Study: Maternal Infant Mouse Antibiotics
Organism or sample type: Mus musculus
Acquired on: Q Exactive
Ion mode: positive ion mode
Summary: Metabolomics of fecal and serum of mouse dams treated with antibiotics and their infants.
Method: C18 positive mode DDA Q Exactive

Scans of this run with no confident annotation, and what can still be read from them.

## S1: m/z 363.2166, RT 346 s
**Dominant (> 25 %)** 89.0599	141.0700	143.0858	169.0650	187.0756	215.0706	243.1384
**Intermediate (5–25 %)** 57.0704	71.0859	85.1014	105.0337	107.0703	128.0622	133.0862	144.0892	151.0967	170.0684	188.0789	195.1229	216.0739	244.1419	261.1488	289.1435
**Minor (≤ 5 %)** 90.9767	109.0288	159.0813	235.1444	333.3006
Likely formula C21H30O5 ([M+H]+, ion C21H31O5+). Confidence 0.93.
Assigned peaks: 289.1435 C17H21O4+ | 261.1488 C16H21O3+ | 243.1384 C16H19O2+ | 195.1229 C8H19O5+ | 187.0756 C12H11O2+ | 169.0650 C12H9O+ | 151.0967 C6H15O4+ | 143.0858 C11H11+ | 141.0700 C11H9+ | 107.0703 C4H11O3+ | 105.0337 C7H5O+ | 85.1014 C6H13+ | 71.0859 C5H11+ | 57.0704 C4H9+

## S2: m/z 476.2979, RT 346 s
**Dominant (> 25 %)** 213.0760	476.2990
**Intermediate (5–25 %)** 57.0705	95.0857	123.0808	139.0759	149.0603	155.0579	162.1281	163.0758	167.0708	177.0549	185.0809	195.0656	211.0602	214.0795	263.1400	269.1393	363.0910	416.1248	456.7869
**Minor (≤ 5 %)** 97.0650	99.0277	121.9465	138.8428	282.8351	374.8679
By mass alone: 167.0708 C9H11O3+, 162.1281 C11H16N+, 139.0759 C8H11O2+, 123.0808 C8H11O+, 95.0857 C7H11+.

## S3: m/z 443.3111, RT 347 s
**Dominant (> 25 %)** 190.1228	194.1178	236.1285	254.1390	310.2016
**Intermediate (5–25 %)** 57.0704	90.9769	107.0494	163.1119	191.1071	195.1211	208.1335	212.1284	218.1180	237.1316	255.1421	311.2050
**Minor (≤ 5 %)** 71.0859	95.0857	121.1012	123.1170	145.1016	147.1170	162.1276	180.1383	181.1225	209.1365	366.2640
By mass alone: 163.1119 C11H15O+, 107.0494 C7H7O+, 57.0704 C4H9+. Ranked ion formulas (unconfirmed): C23H43N2O6+ 0.10.

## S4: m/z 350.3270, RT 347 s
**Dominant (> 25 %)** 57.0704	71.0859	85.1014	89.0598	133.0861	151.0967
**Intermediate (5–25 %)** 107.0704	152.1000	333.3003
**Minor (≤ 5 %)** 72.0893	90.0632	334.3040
Tentatively 2-[2-(2-tridecoxyethoxy)ethoxy]ethanol, CCCCCCCCCCCCCOCCOCCOCCO or a related isomer (C19H40O4, [M+NH4]+). Confidence 0.59.
Candidates for C19H40O4 [M+NH4]+, with the chance of each: 2-[2-(2-tridecoxyethoxy)ethoxy]ethanol, CCCCCCCCCCCCCOCCOCCOCCO 0.59 | 2-[2-[2-(11-methyldodecoxy)ethoxy]ethoxy]ethanol, CC(C)CCCCCCCCCCOCCOCCOCCO 0.07 | something else 0.34
Assigned peaks: 333.3003 C19H41O4+ | 151.0967 C6H15O4+ | 107.0704 C4H11O3+ | 85.1014 C6H13+ | 71.0859 C5H11+ | 57.0704 C4H9+

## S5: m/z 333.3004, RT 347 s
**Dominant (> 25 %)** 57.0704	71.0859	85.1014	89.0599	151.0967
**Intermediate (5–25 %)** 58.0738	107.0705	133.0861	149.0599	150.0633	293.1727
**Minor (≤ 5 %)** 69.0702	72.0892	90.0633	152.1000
Tentatively 2-[2-(2-tridecoxyethoxy)ethoxy]ethanol, CCCCCCCCCCCCCOCCOCCOCCO or a related isomer (C19H40O4, [M+H]+). Confidence 0.65.
Candidates for C19H40O4 [M+H]+, with the chance of each: 2-[2-(2-tridecoxyethoxy)ethoxy]ethanol, CCCCCCCCCCCCCOCCOCCOCCO 0.65 | 2-[2-[2-(11-methyldodecoxy)ethoxy]ethoxy]ethanol, CC(C)CCCCCCCCCCOCCOCCOCCO 0.04 | something else 0.31
Assigned peaks: 151.0967 C6H15O4+ | 107.0705 C4H11O3+ | 85.1014 C6H13+ | 71.0859 C5H11+ | 57.0704 C4H9+

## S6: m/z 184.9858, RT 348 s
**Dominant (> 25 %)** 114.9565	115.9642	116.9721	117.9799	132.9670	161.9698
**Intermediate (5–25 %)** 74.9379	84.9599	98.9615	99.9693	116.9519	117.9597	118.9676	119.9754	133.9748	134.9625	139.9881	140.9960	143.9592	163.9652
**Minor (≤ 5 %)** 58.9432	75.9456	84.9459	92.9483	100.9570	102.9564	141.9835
Likely inorganic or metal-containing ion. Confidence 0.80.

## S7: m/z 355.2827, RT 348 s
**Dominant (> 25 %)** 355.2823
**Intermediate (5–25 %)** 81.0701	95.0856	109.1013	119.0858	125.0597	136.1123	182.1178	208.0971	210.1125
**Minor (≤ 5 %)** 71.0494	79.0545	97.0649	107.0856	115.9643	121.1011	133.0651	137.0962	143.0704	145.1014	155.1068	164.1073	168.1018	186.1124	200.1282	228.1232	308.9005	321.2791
Ion formula C19H40NaO4+; adduct and structure open. This ion alone may not settle the call.

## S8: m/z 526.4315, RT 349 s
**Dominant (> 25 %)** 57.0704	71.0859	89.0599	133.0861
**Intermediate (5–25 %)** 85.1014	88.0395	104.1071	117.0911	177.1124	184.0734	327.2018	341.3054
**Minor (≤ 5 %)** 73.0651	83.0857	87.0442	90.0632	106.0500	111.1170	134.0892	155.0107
Tentatively CCCCCCCCCCCCCOCCOCCOCCOCCOCCOCCOCCO or a related isomer (C27H56O8, [M+NH4]+). Likely class: Organooxygen compounds. Confidence 0.67.
Candidates for C27H56O8 [M+NH4]+, with the chance of each: CCCCCCCCCCCCCOCCOCCOCCOCCOCCOCCOCCO 0.67 | CC(C)CCCCCCCCCCOCCOCCOCCOCCOCCOCCOCCO 0.04 | something else 0.29
Assigned peaks: 327.2018 C14H31O8+ | 117.0911 C6H13O2+ | 87.0442 C4H7O2+ | 85.1014 C6H13+ | 83.0857 C6H11+ | 73.0651 C4H9O+ | 71.0859 C5H11+ | 57.0704 C4H9+

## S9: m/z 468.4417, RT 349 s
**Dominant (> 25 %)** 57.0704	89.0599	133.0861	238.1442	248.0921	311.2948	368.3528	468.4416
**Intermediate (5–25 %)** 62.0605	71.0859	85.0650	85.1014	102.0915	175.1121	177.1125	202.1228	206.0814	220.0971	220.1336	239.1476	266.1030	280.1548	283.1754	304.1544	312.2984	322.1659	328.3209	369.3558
Best ion formula, uncertain: C29H58NO3+. Confidence 0.87.
Candidates for C29H57NO3 [M+H]+, with the chance of each: CCCCCCCCCCCCCCCCCC(=O)OCCN1C(C)(C)CC(O)CC1(C)C 0.35 | something else 0.65
Assigned peaks: 468.4416 C29H58NO3+ precursor | 368.3528 C23H46NO2+ | 328.3209 C20H42NO2+ | 311.2948 C20H39O2+ | 175.1121 C12H15O+ | 102.0915 C5H12NO+ | 85.1014 C6H13+ | 85.0650 C5H9O+ | 71.0859 C5H11+ | 62.0605 C2H8NO+ | 57.0704 C4H9+

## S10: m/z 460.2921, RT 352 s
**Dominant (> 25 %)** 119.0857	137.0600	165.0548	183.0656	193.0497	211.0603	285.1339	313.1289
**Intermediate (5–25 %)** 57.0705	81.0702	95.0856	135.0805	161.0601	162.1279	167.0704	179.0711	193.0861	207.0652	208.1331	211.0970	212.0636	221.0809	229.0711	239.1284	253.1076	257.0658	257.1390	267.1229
Best ion formula, uncertain: C23H42NO8+. The call may need more than this one scan. Confidence 0.61.
Assigned peaks: 285.1339 C14H21O6+ | 257.1390 C13H21O5+ | 253.1076 C13H17O5+ | 239.1284 C13H19O4+ | 229.0711 C10H13O6+ | 221.0809 C12H13O4+ | 211.0970 C11H15O4+ | 211.0603 C10H11O5+ | 208.1331 C12H18NO2+ | 207.0652 C11H11O4+ | 193.0861 C11H13O3+ | 193.0497 C10H9O4+ | 183.0656 C9H11O4+ | 179.0711 C10H11O3+ | 167.0704 C9H11O3+ | 165.0548 C9H9O3+ | 162.1279 C11H16N+ | 161.0601 C10H9O2+ | 137.0600 C8H9O2+ | 135.0805 C9H11O+ | 119.0857 C9H11+ | 95.0856 C7H11+ | 81.0702 C6H9+ | 57.0705 C4H9+

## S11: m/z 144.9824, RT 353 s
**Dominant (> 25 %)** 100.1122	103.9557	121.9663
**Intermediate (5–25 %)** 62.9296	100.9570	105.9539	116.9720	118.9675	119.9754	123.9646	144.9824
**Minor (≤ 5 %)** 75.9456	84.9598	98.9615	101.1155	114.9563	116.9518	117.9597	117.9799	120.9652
Likely inorganic or metal-containing ion. Confidence 0.80.

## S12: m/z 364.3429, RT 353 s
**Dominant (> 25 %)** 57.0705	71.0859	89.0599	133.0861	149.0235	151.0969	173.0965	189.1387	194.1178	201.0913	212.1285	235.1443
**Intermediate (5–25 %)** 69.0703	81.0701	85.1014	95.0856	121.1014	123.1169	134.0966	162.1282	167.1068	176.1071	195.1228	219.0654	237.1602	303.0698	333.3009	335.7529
Tentatively 2-[2-(2-tetradecoxyethoxy)ethoxy]ethanol, CCCCCCCCCCCCCCOCCOCCOCCO or a related isomer (C20H42O4, [M+NH4]+). Confidence 0.51.
Candidates for C20H42O4 [M+NH4]+, with the chance of each: 2-[2-(2-tetradecoxyethoxy)ethoxy]ethanol, CCCCCCCCCCCCCCOCCOCCOCCO 0.40 | something else 0.60
Assigned peaks: 333.3009 C19H41O4+ | 151.0969 C6H15O4+ | 123.1169 C9H15+ | 121.1014 C9H13+ | 95.0856 C7H11+ | 85.1014 C6H13+ | 81.0701 C6H9+ | 71.0859 C5H11+ | 69.0703 C5H9+ | 57.0705 C4H9+

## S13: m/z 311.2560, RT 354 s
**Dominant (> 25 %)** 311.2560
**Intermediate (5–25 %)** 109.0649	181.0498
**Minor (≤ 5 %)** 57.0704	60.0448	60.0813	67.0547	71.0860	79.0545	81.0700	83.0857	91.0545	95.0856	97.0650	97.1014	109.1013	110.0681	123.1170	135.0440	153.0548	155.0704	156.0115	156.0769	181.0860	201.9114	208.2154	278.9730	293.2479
Ion formula C17H36NaO3+; adduct and structure open. This ion alone may not settle the call.

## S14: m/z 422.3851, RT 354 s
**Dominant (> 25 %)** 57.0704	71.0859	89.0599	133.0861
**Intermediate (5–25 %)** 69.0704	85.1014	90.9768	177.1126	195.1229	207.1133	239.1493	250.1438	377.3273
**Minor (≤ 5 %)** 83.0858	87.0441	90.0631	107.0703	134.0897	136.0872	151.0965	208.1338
Tentatively 2-[2-[2-(2-pentadecoxyethoxy)ethoxy]ethoxy]ethanol, CCCCCCCCCCCCCCCOCCOCCOCCOCCO or a related isomer (C23H48O5, [M+NH4]+). Confidence 0.57.
Candidates for C23H48O5 [M+NH4]+, with the chance of each: 2-[2-[2-(2-pentadecoxyethoxy)ethoxy]ethoxy]ethanol, CCCCCCCCCCCCCCCOCCOCCOCCOCCO 0.57 | something else 0.43
Assigned peaks: 377.3273 C21H45O5+ | 195.1229 C8H19O5+ | 85.1014 C6H13+ | 71.0859 C5H11+ | 69.0704 C5H9+ | 57.0704 C4H9+

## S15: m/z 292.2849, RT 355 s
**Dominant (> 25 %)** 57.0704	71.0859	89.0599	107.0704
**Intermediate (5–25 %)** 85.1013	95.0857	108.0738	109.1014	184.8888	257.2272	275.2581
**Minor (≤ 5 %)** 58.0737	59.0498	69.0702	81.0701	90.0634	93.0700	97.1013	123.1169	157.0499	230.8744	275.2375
Likely 2-(2-dodecoxyethoxy)ethanol, CCCCCCCCCCCCOCCOCCO or a close isomer (C16H34O3, [M+NH4]+). Likely class: Organooxygen compounds. Confidence 0.73.
Candidates for C16H34O3 [M+NH4]+, with the chance of each: 2-(2-dodecoxyethoxy)ethanol, CCCCCCCCCCCCOCCOCCO 0.73 | 2-[2-(10-methylundecoxy)ethoxy]ethanol, CC(C)CCCCCCCCCOCCOCCO 0.03 | something else 0.24
Assigned peaks: 275.2581 C16H35O3+ | 109.1014 C8H13+ | 107.0704 C4H11O3+ | 95.0857 C7H11+ | 85.1013 C6H13+ | 81.0701 C6H9+ | 71.0859 C5H11+ | 69.0702 C5H9+ | 59.0498 C3H7O+ | 57.0704 C4H9+

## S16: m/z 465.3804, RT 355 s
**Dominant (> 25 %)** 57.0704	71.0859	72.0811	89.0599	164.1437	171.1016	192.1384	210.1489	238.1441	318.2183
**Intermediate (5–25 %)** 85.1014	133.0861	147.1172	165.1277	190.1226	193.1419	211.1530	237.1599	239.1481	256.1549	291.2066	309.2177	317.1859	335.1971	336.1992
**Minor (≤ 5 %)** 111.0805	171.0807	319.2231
By mass alone: 171.1016 C9H15O3+, 165.1277 C11H17O+, 164.1437 C11H18N+, 147.1172 C11H15+, 133.0861 C6H13O3+, 89.0599 C4H9O2+, 85.1014 C6H13+, 72.0811 C4H10N+, 71.0859 C5H11+, 57.0704 C4H9+. Possible markers: 133.0861 (polyethylene glycol unit), 89.0599 (polyethylene glycol unit).

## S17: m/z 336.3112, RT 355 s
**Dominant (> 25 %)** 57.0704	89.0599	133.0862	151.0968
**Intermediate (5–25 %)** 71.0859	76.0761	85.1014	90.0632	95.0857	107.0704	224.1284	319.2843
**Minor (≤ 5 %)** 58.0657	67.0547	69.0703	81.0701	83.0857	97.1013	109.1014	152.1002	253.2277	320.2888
Likely Triethylene Glycol Monododecyl Ether, CCCCCCCCCCCCOCCOCCOCCO or a close isomer (C18H38O4, [M+NH4]+). Confidence 0.78.
Candidates for C18H38O4 [M+NH4]+, with the chance of each: Triethylene Glycol Monododecyl Ether, CCCCCCCCCCCCOCCOCCOCCO 0.78 | 2-[2-[2-(10-methylundecoxy)ethoxy]ethoxy]ethanol, CC(C)CCCCCCCCCOCCOCCOCCO 0.03 | something else 0.19
Assigned peaks: 319.2843 C18H39O4+ | 151.0968 C6H15O4+ | 109.1014 C8H13+ | 107.0704 C4H11O3+ | 97.1013 C7H13+ | 95.0857 C7H11+ | 85.1014 C6H13+ | 83.0857 C6H11+ | 81.0701 C6H9+ | 71.0859 C5H11+ | 57.0704 C4H9+

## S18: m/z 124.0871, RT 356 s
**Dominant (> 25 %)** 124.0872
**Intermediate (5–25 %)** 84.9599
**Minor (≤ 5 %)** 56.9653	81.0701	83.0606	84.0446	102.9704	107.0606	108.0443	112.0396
Best ion formula, uncertain: C6H10N3+. The call may need more than this one scan.

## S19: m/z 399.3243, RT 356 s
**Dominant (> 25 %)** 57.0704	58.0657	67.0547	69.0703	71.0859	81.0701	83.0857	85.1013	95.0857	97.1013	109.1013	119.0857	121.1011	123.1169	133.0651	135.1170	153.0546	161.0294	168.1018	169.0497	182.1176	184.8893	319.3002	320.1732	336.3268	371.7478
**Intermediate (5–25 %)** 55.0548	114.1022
By mass alone: 169.0497 C8H9O4+, 153.0546 C8H9O3+, 135.1170 C10H15+, 123.1169 C9H15+, 121.1011 C9H13+, 119.0857 C9H11+, 109.1013 C8H13+, 97.1013 C7H13+, 95.0857 C7H11+, 85.1013 C6H13+, 83.0857 C6H11+, 81.0701 C6H9+, 71.0859 C5H11+, 69.0703 C5H9+, 67.0547 C5H7+, 58.0657 C3H8N+, 57.0704 C4H9+, 55.0548 C4H7+.
